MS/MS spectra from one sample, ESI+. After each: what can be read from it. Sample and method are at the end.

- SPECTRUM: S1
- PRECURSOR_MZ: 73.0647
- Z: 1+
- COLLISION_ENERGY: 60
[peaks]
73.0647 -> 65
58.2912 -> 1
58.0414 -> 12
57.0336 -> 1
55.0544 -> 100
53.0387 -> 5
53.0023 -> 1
Mass differences fit H2O to 55.0544. Ion C4H9O+, likely [M+H]+ of C4H8O; structure open. Class: Organooxygen compounds. Observed at 828 s.
Chance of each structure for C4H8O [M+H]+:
Butanone, CCC(C)=O (0.29)
2-methylpropanal, CC(C)C=O (0.11)
not listed (0.60)

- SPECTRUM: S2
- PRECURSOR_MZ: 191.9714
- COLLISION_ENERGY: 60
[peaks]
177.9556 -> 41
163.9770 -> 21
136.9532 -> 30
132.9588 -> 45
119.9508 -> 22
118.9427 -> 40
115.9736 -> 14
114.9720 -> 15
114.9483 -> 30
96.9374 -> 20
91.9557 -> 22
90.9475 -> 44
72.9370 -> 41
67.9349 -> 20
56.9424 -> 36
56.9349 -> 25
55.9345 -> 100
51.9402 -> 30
Likely inorganic or metal-containing ion. Observed at 829 s.

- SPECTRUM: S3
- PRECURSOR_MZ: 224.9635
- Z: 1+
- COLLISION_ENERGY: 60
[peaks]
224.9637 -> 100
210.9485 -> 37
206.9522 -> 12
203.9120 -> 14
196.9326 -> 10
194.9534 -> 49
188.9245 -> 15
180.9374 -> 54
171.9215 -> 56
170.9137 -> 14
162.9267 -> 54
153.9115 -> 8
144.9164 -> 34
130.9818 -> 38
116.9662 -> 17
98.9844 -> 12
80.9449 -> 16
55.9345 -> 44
Likely inorganic or metal-containing ion. The spectrum may be mixed. Observed at 829 s.

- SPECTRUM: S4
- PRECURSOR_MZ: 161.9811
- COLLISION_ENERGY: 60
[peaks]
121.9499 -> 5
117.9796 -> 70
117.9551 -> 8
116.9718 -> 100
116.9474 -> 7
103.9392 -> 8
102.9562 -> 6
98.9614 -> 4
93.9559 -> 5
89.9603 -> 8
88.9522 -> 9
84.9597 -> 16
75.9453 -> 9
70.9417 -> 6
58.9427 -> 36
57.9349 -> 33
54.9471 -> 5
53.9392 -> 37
Likely inorganic or metal-containing ion. Observed at 829 s.

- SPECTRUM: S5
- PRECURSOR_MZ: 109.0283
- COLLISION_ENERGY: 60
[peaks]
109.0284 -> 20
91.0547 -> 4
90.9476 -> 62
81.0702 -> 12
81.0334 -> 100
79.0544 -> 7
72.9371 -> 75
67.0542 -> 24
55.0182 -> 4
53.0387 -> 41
Mass differences fit CO to 81.0334. The ion is C6H5O2+. Observed at 830 s.

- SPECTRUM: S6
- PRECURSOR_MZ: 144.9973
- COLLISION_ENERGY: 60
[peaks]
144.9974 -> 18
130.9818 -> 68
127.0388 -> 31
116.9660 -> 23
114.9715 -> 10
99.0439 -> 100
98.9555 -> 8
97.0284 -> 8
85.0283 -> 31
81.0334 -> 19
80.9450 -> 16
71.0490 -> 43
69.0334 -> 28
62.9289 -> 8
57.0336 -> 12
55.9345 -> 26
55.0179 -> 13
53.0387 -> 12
Likely inorganic or metal-containing ion. A better scan would help confirm this. The spectrum may be mixed. Observed at 830 s.

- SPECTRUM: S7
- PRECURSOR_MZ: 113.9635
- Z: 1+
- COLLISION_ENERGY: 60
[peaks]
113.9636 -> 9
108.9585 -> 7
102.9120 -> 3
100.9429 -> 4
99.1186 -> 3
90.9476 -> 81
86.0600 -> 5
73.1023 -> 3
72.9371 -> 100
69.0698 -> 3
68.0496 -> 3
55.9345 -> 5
Probably not a sample metabolite as such: iron adduct ion, FeC2H4NO+. Observed at 831 s.

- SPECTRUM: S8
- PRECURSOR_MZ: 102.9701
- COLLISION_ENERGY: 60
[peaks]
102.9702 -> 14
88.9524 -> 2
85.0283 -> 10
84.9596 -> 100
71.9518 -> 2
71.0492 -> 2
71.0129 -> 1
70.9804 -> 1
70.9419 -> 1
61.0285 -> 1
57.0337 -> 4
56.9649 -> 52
Likely inorganic or metal-containing ion. A better scan would help confirm this. Observed at 835 s.

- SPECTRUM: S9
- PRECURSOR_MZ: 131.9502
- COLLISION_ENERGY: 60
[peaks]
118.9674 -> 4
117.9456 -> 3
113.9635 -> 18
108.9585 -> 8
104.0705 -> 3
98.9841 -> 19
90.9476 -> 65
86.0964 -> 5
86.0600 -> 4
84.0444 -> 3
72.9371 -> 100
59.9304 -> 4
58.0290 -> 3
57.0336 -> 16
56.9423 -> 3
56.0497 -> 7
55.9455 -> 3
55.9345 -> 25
Likely inorganic or metal-containing ion. The spectrum may be mixed. Observed at 836 s.

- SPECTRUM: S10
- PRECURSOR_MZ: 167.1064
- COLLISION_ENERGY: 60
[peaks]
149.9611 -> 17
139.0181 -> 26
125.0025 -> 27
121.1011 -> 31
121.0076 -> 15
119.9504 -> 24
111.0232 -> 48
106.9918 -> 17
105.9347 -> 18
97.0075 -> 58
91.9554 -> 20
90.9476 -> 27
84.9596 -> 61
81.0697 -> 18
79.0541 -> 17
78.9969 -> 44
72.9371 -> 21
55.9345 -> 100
Mass differences fit CH2O2 to 121.1011. Best ion formula, uncertain: C10H15O2+. This spectrum alone may not be enough to confirm it. Some main peaks are unassigned, so the spectrum may be mixed. Observed at 840 s.

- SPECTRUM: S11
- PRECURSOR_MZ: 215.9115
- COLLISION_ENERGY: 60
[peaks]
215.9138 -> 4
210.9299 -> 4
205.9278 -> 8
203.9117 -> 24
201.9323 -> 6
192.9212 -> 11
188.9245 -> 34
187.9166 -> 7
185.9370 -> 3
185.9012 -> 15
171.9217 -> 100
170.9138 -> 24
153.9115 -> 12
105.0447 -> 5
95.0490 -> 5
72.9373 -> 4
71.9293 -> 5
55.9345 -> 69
Likely inorganic or metal-containing ion. The spectrum may be mixed. Observed at 842 s.

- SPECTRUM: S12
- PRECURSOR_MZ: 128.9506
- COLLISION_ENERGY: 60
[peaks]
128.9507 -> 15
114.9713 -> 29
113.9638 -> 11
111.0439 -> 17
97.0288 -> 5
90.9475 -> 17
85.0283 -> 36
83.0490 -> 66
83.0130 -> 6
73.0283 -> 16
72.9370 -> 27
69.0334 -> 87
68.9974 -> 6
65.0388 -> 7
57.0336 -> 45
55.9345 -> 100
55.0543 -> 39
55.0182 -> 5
Not annotated. The spectrum may be mixed. Observed at 843 s.

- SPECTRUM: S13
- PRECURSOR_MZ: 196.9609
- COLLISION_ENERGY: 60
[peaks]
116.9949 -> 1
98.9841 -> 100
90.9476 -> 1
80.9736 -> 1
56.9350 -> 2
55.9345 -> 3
Likely inorganic or metal-containing ion. Observed at 844 s.

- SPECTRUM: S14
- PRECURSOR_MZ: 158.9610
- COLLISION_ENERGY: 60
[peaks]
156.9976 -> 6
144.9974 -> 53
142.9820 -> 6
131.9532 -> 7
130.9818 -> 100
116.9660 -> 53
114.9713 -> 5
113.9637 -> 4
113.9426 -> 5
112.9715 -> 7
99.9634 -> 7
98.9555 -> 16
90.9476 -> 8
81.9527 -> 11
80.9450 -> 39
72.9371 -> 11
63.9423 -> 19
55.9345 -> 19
Likely inorganic or metal-containing ion. The spectrum may be mixed. Observed at 844 s.

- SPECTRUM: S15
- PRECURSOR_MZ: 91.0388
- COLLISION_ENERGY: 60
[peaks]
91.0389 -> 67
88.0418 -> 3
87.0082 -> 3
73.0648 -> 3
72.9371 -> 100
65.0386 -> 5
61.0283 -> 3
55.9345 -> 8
Ion C3H7O3+, likely [M+H]+ of C3H6O3; structure open. Observed at 845 s.

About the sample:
Source: Quercus ilex
Instrument: Thermo Q Exactive Orbitrap
Material: leaf
Treatment: control (watered, not inoculated)
Method: positive mode
Time: day 12
This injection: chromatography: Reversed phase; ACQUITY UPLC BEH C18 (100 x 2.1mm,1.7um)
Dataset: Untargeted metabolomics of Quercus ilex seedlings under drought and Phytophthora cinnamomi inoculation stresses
